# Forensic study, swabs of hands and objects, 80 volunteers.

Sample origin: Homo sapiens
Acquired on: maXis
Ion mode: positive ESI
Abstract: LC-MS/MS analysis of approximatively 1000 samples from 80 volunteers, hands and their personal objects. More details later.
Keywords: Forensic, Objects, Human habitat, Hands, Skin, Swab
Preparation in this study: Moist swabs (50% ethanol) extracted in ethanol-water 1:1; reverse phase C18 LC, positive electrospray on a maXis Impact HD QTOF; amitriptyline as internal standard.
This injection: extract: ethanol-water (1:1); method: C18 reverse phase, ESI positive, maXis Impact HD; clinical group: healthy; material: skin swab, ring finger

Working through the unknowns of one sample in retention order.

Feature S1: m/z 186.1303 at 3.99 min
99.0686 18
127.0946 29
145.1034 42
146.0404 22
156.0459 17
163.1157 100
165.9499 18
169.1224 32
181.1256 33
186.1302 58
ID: Unassigned.

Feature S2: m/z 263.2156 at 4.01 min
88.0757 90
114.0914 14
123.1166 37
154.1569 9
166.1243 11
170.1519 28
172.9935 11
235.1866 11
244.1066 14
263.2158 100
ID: Fragments with one fitting formula: 88.0757 C4H10NO+.

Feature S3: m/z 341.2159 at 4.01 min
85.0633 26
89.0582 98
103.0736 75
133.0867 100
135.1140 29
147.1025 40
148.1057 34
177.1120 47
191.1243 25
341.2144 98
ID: Ion formula C15H33O8+; adduct and structure open. A better scan would help confirm this. Much of the strong signal is not assigned to this ion.

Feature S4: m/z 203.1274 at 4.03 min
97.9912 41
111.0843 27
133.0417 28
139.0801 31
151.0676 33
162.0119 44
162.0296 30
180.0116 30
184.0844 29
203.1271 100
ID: Ion formula C10H19O4+; adduct and structure open. A better scan would help confirm this. Much of the strong signal is not assigned to this ion.

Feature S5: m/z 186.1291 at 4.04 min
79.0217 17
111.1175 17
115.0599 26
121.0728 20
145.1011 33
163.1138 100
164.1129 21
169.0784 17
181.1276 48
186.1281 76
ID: Fragments with one fitting formula: 145.1011 C11H13+.

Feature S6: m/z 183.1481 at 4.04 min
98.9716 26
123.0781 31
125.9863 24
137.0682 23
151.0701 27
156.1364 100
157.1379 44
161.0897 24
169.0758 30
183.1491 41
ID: Tentative composition C10H19N2O+. A better scan would help confirm this. Much of the strong signal is not assigned to this ion.

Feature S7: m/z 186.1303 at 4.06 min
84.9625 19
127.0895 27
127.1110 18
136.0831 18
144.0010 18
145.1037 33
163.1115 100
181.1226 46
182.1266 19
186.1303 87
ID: Unknown.

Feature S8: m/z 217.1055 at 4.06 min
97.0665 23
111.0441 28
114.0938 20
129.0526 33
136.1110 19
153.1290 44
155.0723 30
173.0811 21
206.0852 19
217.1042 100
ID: Fragments with one fitting formula: 111.0441 C6H7O2+.

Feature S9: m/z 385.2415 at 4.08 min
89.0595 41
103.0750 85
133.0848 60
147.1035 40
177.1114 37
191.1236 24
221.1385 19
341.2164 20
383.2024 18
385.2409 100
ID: C17H37O9+; most likely C17H36O9 as [M+H]+. No structure assigned.

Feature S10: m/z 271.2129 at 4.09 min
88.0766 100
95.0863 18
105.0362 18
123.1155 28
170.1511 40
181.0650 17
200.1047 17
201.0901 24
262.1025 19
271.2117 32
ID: Fragments with one fitting formula: 88.0766 C4H10NO+.

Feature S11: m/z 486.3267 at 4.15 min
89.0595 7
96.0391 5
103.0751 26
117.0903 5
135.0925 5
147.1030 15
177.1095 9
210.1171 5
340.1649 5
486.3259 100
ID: Fragments with one fitting formula: 89.0595 C4H9O2+. Possible markers: 89.0595 (polyethylene glycol unit).

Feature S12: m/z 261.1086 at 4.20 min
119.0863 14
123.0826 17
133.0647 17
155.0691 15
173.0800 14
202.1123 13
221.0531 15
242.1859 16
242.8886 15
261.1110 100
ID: Tentative composition C13H18NaO4+. Another ion of the same compound would help confirm this.

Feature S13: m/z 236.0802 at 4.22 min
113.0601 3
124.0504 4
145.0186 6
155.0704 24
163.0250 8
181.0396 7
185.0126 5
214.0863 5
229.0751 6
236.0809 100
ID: Fragments with one fitting formula: 155.0704 C8H11O3+, 113.0601 C6H9O2+.

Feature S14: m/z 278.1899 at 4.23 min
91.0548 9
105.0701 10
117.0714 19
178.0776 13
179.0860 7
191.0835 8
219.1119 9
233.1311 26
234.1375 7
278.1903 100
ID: Ion formula C20H24N+; adduct and structure open.

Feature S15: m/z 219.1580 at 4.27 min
109.0610 8
109.1010 12 C8H13+ loss of C3H10O4
127.1116 100 C8H15O+ loss of C3H8O3
128.1126 13
145.1210 16 C8H17O2+ loss of C3H6O2
176.0055 7
201.1482 94 C11H21O3+ loss of H2O
202.1558 14
209.0753 7
219.1545 15
ID: Tentatively the lipid MG 8:0 (C11H22O4, [M+H]+). A better scan would help confirm this.

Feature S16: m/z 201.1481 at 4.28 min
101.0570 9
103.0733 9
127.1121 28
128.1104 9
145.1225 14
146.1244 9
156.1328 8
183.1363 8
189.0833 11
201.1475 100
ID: Tentative composition C11H21O3+.

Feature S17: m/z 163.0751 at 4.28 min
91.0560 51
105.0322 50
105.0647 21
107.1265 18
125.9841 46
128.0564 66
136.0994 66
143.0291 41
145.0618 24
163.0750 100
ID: C10H11O2+; most likely C10H10O2 as [M+H]+. No structure assigned. Much of the strong signal is not assigned to this ion.

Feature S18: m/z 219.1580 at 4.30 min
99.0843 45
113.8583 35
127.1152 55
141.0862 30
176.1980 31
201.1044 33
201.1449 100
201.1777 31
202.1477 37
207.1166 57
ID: Ion formula C11H23O4+; adduct and structure open. A better scan would help confirm this. Much of the strong signal is not assigned to this ion.

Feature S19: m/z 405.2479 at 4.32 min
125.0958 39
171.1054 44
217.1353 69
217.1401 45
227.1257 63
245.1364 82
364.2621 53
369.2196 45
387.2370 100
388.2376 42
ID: Ion formula C20H37O8+; adduct and structure open. A better scan would help confirm this. Much of the strong signal is not assigned to this ion.

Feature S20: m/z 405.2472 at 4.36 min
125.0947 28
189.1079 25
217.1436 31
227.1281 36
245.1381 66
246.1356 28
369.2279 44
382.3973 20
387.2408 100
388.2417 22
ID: Ion formula C20H37O8+; adduct and structure open. A better scan would help confirm this.

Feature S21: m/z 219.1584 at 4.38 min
75.0452 5
85.0701 3
109.0984 11
127.1116 89 C8H15O+ loss of C3H8O3
128.1161 6
145.1234 17
163.1385 4
201.1485 100 C11H21O3+ loss of H2O
202.1514 19
219.1581 6 C11H23O4+ (precursor)
ID: Tentatively the lipid MG 8:0 (C11H22O4, [M+H]+). A better scan would help confirm this.

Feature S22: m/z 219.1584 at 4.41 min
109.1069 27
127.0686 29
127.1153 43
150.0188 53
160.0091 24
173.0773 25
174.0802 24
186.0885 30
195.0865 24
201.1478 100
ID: Tentatively the lipid MG 8:0 (C11H22O4, [M+H]+). Much of the strong signal is not assigned to this ion.

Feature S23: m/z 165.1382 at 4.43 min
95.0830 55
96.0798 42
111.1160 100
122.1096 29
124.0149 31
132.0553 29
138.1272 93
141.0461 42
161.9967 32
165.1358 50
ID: C10H17N2+; most likely C10H16N2 as [M+H]+. No structure assigned. Much of the strong signal is not assigned to this ion.

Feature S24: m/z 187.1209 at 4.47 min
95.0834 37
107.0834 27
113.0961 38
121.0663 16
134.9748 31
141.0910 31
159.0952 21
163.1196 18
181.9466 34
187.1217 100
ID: Fragments with one fitting formula: 141.0910 C8H13O2+.

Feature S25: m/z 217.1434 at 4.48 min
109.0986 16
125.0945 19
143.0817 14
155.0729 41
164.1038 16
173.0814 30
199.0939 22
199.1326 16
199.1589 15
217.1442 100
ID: Tentative composition C11H21O4+.

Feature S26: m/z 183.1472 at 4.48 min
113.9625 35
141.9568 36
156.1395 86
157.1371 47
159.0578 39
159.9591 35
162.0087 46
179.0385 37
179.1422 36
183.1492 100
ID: Tentative composition C10H19N2O+. A better scan would help confirm this. Much of the strong signal is not assigned to this ion.

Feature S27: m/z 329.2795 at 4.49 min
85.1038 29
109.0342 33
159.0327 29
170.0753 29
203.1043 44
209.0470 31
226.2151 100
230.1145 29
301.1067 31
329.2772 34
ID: Ion formula C18H37N2O3+; adduct and structure open. A better scan would help confirm this. Much of the strong signal is not assigned to this ion.

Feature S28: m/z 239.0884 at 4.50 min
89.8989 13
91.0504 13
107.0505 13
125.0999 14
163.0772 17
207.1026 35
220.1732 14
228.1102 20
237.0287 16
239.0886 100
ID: Tentative composition C10H16NaO5+. Another ion of the same compound would help confirm this.

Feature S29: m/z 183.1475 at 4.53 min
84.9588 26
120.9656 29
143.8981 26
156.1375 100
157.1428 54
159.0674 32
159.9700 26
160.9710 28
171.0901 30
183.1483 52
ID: Tentative composition C10H19N2O+. A better scan would help confirm this. Much of the strong signal is not assigned to this ion.

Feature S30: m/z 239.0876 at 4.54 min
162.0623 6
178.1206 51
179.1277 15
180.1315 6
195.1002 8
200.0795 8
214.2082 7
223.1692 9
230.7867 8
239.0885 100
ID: Unassigned.

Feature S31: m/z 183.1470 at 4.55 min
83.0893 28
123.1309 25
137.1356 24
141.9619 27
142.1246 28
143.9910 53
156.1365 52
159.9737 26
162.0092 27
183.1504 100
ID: Precursor loses HCN to 156.1365.

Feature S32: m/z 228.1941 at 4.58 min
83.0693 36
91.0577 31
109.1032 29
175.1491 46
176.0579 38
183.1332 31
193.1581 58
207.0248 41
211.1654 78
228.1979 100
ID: Precursor loses H2O + NH3 to 193.1581.

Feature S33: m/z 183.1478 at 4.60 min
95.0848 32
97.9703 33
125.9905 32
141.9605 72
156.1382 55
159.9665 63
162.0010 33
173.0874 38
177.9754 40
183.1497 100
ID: Tentative composition C10H19N2O+. A better scan would help confirm this. Much of the strong signal is not assigned to this ion.

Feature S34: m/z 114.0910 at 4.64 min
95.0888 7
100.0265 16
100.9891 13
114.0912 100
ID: Ion formula C6H12NO+; adduct and structure open.
